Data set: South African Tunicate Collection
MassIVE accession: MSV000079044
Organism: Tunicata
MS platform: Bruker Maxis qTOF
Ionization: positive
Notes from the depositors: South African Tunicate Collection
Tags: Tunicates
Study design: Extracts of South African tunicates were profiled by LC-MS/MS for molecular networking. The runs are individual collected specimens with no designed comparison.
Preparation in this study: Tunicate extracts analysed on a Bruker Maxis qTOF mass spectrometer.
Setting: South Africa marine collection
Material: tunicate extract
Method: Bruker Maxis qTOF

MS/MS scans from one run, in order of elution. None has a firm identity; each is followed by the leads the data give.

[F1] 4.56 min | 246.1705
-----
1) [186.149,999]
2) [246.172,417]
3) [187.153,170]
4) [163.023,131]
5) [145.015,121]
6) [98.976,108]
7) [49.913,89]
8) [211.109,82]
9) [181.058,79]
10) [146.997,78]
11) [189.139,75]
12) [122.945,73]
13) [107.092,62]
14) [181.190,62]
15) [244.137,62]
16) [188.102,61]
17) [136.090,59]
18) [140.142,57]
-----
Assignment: Best ion formula, uncertain: C12H24NO4+. Confidence 0.64.
Peak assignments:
- m/z 186.149 C10H20NO2+ (C2H4O2 lost)
- m/z 246.172 C12H24NO4+ (precursor)

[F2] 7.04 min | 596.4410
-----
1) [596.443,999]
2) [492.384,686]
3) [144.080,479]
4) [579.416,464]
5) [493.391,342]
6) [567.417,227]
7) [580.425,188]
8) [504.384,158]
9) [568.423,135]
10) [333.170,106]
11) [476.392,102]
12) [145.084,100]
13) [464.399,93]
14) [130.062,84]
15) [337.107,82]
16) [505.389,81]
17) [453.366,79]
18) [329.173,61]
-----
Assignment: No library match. Candidate ion formulas, none certain: C36H58N3O4+ (score 0.39, explains 90%). Mass differences fit NH3 to 579.416, C5H8O4 to 464.399.

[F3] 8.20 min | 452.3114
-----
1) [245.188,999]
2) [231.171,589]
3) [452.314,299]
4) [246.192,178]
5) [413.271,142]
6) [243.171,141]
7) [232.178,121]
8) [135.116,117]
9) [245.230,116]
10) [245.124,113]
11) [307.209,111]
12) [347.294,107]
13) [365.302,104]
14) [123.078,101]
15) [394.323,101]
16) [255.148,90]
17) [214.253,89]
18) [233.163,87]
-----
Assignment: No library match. Candidate ion formulas, none certain: C24H42N3O5+ (score 0.14, explains 78%).

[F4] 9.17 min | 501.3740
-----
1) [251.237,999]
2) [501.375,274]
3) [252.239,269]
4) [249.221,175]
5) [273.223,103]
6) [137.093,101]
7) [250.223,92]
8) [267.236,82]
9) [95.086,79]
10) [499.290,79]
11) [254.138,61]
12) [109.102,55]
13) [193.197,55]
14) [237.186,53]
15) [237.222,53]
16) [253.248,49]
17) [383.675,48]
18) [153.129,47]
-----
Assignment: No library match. No confident formula. Low-mass fragments fit 109.102 C8H13+, 95.086 C7H11+.

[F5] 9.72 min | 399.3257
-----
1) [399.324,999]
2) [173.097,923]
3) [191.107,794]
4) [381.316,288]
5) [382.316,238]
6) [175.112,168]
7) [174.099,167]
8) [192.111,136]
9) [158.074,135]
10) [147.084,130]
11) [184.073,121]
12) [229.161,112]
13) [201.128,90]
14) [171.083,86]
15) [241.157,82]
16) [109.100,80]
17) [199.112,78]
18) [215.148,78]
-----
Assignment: Likely formula C27H42O2 ([M+H]+, ion C27H43O2+). Confidence 0.81.
Peak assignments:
- m/z 109.100 C8H13+
- m/z 173.097 C12H13O+
- m/z 175.112 C12H15O+
- m/z 191.107 C12H15O2+
- m/z 199.112 C14H15O+
- m/z 201.128 C14H17O+ (C13H26O lost)
- m/z 381.316 C27H41O+ (H2O lost)
- m/z 399.324 C27H43O2+ (precursor)
Structure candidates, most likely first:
- CC1=C(C=CC2=CCCC3(C)C2CCC3C(C)CCCC(C)C)CC(O)CC1=O as [M+H]+ (15%)
- 5alpha,8alpha-epidioxycholest-6-en-3beta-ol, CC(C)CCCC(C)C1CCC2C1(C)CCC1C23C=CC2(CC(O)CCC12C)OO3 as [M+H-H2O]+ (13%)
- CC(C)CCCC(C)C1CCC2C3=C(CCC21C)C1(C)CCC(=O)C2OC21CC3 as [M+H]+ (5%)
- CC(C)CCCC(C)C1CCC2C3C=CC4=CC(=O)CC(O)C4(C)C3CCC12C as [M+H]+ (4%)
- not listed (63%)

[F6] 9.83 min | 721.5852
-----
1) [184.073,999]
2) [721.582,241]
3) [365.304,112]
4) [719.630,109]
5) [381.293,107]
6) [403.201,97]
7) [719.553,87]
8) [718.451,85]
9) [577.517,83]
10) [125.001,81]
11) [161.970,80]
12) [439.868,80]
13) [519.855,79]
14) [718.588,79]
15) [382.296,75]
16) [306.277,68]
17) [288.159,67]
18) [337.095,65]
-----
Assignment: Likely formula C39H78NO7P ([M+NH4]+, ion C39H82N2O7P+). Confidence 0.73.
Peak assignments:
- m/z 184.073 C5H15NO4P+
- m/z 382.296 C22H40NO4+
- m/z 721.582 C39H82N2O7P+ (precursor)

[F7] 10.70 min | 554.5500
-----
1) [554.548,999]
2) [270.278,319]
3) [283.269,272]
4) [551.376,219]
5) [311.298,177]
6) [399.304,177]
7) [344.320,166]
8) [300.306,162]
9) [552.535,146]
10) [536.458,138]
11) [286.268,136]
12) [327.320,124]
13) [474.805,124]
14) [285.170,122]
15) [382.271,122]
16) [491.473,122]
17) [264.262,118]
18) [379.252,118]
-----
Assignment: Best ion formula, uncertain: C35H72NO3+.

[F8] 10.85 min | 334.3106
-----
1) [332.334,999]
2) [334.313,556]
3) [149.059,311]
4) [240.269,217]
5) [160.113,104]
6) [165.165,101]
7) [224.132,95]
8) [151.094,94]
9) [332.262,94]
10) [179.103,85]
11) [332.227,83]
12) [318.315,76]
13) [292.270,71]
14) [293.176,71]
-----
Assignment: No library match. No confident formula. Low-mass fragments fit 165.165 C12H21+.

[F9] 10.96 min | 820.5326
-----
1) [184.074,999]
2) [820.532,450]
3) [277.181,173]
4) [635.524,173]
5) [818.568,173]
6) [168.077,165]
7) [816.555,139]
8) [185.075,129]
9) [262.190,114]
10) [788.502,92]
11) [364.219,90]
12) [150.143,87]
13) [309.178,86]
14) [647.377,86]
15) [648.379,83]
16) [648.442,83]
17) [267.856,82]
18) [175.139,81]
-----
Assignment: Best ion formula, uncertain: C42H79NO12P+. Confidence 0.58.
Peak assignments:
- m/z 184.074 C5H15NO4P+
- m/z 277.181 C17H25O3+
- m/z 635.524 C39H71O6+ (C3H8NO6P lost)
- m/z 648.442 C30H67NO11P+ (C12H12O lost)
- m/z 820.532 C42H79NO12P+ (precursor)

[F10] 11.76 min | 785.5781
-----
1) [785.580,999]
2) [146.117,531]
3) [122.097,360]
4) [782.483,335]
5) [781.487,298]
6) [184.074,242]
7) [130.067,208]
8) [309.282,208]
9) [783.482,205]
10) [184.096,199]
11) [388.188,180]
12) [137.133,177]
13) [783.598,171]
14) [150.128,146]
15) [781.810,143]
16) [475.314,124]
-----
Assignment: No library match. No confident formula. Low-mass fragments fit 150.128 C10H16N+, 137.133 C10H17+, 122.097 C8H12N+.

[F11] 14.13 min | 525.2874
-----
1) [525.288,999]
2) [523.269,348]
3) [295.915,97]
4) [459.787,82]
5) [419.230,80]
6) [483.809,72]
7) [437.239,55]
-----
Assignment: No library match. Candidate ion formulas, none certain: C22H46NaO12+ (score 0.21, explains 56%).

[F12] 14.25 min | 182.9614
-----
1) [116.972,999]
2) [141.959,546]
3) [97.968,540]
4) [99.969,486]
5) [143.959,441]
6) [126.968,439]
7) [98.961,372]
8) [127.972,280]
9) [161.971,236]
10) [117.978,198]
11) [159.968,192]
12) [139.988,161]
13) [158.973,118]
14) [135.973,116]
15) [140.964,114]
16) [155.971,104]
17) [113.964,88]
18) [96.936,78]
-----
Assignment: Likely inorganic or metal-containing ion. Confidence 0.80.
